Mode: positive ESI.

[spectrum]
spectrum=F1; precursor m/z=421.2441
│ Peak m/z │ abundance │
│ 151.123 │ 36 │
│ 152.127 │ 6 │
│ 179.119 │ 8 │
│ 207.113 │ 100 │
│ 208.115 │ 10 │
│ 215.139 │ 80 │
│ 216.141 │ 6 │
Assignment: Likely formula C21H32N4O5 ([M+H]+, ion C21H33N4O5+). Likely class: Carboxylic acids and derivatives. Eluted at 176 s.
Peak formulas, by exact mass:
151.123: C9H15N2+
179.119: C10H15N2O+
207.113: C11H15N2O2+
215.139: C10H19N2O3+

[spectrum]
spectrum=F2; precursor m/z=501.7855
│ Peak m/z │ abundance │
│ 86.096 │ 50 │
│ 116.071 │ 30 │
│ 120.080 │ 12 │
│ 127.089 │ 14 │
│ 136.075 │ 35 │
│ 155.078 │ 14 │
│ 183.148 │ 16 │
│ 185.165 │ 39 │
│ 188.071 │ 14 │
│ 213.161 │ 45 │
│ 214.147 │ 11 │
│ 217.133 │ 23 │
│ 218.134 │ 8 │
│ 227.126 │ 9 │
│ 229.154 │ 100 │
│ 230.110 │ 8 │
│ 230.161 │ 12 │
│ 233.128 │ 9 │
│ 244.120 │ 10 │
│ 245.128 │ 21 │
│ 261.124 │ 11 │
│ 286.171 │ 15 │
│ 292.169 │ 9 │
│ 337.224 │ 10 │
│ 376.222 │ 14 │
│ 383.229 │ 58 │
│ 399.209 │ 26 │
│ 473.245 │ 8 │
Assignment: By mass alone: 116.071 C5H10NO2+, 86.096 C5H12N+. Possible markers: 86.096 (leucine or isoleucine immonium). Eluted at 174 s.

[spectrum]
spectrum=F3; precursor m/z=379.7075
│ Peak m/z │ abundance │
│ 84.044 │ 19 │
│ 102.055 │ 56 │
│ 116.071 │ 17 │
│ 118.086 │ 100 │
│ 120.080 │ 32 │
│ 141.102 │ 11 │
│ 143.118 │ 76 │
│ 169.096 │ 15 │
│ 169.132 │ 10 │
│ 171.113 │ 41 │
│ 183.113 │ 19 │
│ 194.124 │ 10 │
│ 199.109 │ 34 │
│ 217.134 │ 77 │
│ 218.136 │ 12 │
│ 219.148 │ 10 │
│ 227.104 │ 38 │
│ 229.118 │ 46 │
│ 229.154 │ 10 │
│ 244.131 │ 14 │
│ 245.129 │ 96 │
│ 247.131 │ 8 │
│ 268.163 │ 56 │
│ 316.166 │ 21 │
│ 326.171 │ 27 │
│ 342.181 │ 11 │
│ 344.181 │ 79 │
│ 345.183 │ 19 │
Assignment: By mass alone: 118.086 C5H12NO2+, 116.071 C5H10NO2+, 102.055 C4H8NO2+. Eluted at 161 s.

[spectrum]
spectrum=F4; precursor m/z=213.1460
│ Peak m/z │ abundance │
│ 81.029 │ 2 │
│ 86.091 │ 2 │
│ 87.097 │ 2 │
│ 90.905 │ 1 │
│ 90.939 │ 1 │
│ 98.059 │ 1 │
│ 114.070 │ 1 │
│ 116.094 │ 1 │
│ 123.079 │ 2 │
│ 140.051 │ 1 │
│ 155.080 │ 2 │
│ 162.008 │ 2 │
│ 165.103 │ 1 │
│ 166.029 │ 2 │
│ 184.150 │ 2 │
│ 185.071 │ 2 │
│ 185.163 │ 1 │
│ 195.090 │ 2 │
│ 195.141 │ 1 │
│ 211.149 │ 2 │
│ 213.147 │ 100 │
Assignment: Composition C10H22NaO3+; not identified further. Another ion of the same compound would help confirm this. Eluted at 186 s.

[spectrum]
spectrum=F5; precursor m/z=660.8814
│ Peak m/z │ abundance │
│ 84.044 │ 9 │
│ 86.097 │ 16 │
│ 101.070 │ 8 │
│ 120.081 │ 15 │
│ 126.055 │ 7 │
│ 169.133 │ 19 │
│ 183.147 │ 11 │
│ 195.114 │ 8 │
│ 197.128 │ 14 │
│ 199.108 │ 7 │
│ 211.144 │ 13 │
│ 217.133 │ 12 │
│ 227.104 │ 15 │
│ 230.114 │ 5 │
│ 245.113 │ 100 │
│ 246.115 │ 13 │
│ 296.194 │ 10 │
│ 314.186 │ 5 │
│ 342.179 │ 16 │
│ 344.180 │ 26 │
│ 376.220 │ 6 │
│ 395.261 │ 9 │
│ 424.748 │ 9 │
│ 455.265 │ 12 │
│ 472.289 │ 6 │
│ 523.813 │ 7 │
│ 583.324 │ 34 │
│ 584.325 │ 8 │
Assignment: By mass alone: 120.081 C8H10N+, 101.070 C4H9N2O+, 86.097 C5H12N+. Possible markers: 86.097 (leucine or isoleucine immonium). Eluted at 176 s.

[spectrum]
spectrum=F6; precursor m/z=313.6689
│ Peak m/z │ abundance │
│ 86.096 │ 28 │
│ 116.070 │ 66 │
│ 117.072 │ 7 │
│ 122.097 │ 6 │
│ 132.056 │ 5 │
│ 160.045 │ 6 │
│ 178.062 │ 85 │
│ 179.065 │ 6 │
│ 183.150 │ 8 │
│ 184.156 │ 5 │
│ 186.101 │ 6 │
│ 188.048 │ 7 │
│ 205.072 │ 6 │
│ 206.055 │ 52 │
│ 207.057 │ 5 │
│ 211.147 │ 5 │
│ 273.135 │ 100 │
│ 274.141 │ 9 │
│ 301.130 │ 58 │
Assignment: By mass alone: 86.096 C5H12N+. Possible markers: 86.096 (leucine or isoleucine immonium). Eluted at 188 s.

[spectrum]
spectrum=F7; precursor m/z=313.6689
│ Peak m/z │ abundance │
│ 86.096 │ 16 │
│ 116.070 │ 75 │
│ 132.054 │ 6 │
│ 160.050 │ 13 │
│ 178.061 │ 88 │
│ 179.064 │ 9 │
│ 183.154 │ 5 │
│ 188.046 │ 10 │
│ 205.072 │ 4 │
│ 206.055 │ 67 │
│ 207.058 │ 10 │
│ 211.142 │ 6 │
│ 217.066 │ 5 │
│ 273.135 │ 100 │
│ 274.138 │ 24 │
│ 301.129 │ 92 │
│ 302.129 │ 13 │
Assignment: By mass alone: 86.096 C5H12N+. Possible markers: 86.096 (leucine or isoleucine immonium). Eluted at 189 s.

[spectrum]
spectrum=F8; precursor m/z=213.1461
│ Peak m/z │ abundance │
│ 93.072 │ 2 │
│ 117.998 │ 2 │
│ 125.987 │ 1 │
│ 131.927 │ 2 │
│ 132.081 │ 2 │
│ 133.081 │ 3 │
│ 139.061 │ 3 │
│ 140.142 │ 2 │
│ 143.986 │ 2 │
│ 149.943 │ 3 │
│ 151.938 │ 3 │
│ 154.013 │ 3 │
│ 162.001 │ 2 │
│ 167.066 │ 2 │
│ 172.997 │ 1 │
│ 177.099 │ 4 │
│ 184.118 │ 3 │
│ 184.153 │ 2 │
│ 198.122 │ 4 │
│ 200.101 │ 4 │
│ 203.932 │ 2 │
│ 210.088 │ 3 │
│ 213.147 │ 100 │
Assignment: Ion formula probably C10H22NaO3+. Another ion of the same compound would help confirm this. Eluted at 190 s.

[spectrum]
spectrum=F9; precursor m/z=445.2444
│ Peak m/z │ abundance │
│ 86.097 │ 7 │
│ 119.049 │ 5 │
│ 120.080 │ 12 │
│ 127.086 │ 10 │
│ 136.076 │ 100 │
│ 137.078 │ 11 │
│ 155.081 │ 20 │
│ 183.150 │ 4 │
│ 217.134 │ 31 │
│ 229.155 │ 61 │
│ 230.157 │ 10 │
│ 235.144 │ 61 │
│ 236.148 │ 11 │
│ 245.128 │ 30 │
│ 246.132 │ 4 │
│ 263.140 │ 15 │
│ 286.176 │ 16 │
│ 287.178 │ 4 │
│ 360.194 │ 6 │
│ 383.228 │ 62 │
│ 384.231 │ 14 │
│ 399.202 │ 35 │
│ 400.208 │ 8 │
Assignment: Formula candidates: C23H33N4O5+ (97% of fragment height). Mass differences fit C2H6O to 399.202. By mass alone: 86.097 C5H12N+. Eluted at 168 s.

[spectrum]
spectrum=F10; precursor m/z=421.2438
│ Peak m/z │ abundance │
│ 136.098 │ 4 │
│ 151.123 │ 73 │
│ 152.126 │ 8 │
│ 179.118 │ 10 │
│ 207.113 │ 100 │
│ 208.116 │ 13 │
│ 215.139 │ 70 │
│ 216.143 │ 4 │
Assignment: Likely formula C21H32N4O5 ([M+H]+, ion C21H33N4O5+). Likely class: Carboxylic acids and derivatives. Eluted at 175 s.
Peak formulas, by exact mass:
151.123: C9H15N2+
179.118: C10H15N2O+
207.113: C11H15N2O2+
215.139: C10H19N2O3+

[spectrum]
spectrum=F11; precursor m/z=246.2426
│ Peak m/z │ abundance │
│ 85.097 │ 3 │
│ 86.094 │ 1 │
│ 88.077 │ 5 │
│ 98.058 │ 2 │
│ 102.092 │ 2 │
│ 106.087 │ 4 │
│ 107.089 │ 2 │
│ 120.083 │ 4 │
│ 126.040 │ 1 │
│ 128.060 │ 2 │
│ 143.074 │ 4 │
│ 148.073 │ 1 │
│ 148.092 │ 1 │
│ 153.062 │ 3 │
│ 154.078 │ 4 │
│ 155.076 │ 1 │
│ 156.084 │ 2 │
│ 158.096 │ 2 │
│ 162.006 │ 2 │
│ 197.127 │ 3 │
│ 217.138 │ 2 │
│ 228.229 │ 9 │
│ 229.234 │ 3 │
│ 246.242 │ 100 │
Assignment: Ion formula probably C14H32NO2+. Eluted at 183 s.

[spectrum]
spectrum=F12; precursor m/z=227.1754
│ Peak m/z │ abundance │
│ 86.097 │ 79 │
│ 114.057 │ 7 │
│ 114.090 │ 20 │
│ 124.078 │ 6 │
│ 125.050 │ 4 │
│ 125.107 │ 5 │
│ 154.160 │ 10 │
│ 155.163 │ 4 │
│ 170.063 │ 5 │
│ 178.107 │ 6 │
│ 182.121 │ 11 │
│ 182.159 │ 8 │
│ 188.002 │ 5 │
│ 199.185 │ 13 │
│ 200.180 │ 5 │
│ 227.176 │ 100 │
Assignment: Likely formula C12H22N2O2 ([M+H]+, ion C12H23N2O2+). Likely class: Carboxylic acids and derivatives. A better scan would help confirm this. Eluted at 169 s.
Structure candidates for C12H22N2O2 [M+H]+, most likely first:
Cyclo(L-leucyl-leucyl), CC(C)CC1NC(=O)C(CC(C)C)NC1=O: 30%
Cyclo-(Leu-Ile), CCC(C)C1N=C(O)C(CC(C)C)N=C1O: 9%
cyclo(L-isoleucyl-isoleucyl), CCC(C)C1NC(=O)C(C(C)CC)NC1=O: 5%
not listed: 56%
Peak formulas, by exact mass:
86.097: C5H12N+
114.090: C6H12NO+
125.107: C7H13N2+
154.160: C10H20N+
227.176: precursor

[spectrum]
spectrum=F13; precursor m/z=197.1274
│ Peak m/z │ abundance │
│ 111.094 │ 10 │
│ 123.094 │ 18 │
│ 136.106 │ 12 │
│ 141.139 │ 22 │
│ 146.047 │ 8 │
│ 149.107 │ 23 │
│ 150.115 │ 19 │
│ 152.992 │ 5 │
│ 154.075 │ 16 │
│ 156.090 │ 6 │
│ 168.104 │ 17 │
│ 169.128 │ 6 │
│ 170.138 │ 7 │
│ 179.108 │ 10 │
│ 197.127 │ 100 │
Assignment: Ion formula probably C10H17N2O2+. A better scan would help confirm this. Eluted at 185 s.

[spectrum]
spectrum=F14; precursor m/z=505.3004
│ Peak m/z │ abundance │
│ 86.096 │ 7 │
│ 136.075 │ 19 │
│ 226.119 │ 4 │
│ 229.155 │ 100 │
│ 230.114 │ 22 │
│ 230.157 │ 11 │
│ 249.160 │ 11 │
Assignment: Likely formula C26H40N4O6 ([M+H]+, ion C26H41N4O6+). Eluted at 158 s.
Peak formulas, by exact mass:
86.096: C5H12N+
136.075: C8H10NO+
229.155: C11H21N2O3+
230.114: C9H16N3O4+
249.160: C14H21N2O2+

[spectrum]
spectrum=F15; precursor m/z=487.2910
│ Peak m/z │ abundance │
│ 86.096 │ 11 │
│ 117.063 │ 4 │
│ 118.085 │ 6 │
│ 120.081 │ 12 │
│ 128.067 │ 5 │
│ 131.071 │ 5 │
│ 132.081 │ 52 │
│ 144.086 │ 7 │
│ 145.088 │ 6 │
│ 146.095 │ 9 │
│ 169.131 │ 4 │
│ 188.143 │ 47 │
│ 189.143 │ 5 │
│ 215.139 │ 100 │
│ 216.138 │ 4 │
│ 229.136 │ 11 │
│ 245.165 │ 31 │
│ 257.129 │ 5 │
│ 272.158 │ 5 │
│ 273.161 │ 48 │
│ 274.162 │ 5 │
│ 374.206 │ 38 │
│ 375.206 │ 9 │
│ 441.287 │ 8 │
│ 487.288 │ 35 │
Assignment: Likely formula C26H38N4O5 ([M+H]+, ion C26H39N4O5+). Eluted at 178 s.
Peak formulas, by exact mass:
86.096: C5H12N+
118.085: C5H12NO2+
120.081: C8H10N+
131.071: C6H11O3+
132.081: C9H10N+
146.095: C10H12N+
169.131: C9H17N2O+
188.143: C13H18N+
215.139: C10H19N2O3+
216.138: C14H18NO+
245.165: C15H21N2O+
272.158: C12H22N3O4+
273.161: C16H21N2O2+
374.206: C20H28N3O4+
375.206: C24H27N2O2+
441.287: C25H37N4O3+
487.288: precursor

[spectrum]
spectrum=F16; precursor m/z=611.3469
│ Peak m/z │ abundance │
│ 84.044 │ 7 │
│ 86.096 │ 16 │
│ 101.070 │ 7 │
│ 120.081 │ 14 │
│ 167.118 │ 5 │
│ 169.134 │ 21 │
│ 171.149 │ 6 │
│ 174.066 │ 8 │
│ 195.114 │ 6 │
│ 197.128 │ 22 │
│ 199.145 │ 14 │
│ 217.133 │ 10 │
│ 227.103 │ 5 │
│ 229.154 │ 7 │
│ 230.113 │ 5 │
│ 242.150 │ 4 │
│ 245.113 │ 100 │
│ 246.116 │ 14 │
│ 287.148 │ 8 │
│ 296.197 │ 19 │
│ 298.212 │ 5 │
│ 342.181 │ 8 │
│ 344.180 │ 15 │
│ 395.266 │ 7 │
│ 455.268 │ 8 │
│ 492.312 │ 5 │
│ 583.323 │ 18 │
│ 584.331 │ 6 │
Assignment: By mass alone: 120.081 C8H10N+, 101.070 C4H9N2O+, 86.096 C5H12N+. Possible markers: 86.096 (leucine or isoleucine immonium). Eluted at 171 s.

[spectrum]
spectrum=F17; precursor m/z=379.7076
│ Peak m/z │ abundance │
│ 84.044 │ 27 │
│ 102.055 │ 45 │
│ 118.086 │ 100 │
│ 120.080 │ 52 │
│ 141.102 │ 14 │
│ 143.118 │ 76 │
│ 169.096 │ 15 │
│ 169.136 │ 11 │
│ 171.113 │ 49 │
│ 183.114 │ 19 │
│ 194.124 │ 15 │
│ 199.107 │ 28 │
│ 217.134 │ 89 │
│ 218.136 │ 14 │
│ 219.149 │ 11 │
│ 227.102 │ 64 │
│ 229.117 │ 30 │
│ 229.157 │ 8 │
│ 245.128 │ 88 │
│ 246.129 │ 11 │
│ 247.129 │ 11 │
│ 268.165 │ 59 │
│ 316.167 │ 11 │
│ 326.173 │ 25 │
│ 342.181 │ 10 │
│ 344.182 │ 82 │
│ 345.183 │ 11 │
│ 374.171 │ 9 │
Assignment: By mass alone: 118.086 C5H12NO2+, 102.055 C4H8NO2+, 84.044 C4H6NO+. Possible markers: 84.044 (glutamate or glutamine fragment). Eluted at 159 s.

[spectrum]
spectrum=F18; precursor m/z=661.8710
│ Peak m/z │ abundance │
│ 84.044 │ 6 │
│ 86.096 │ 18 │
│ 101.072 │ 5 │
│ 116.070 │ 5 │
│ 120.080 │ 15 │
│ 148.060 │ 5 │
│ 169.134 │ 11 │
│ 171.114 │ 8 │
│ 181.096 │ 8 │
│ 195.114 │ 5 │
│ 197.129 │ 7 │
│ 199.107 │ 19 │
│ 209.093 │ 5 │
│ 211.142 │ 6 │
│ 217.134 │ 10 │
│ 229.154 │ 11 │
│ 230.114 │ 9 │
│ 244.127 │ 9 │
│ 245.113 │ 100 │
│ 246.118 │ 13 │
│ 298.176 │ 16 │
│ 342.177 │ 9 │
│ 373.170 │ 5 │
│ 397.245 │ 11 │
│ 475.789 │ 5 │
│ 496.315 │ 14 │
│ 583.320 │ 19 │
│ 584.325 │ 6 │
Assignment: By mass alone: 101.072 C4H9N2O+, 86.096 C5H12N+. Possible markers: 86.096 (leucine or isoleucine immonium). Eluted at 170 s.

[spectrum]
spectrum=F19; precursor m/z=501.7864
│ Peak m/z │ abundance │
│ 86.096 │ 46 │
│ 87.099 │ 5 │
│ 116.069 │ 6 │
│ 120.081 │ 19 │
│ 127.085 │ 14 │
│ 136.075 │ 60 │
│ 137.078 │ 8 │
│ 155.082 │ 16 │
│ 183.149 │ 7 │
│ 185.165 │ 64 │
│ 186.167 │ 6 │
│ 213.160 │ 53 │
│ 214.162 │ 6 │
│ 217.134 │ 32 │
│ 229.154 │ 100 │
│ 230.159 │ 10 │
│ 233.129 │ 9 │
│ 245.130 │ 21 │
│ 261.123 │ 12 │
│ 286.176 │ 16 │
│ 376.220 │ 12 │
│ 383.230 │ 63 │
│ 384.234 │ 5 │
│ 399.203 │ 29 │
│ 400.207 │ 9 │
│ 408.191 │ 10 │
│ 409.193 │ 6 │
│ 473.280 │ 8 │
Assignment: By mass alone: 116.069 C5H10NO2+, 86.096 C5H12N+. Possible markers: 86.096 (leucine or isoleucine immonium). Eluted at 173 s.

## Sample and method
Source given for the study: Escherichia coli
Mass spectrometer: maXis 4G
Run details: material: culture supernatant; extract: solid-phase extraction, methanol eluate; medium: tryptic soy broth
Study: AMG Bloom Attack
MassIVE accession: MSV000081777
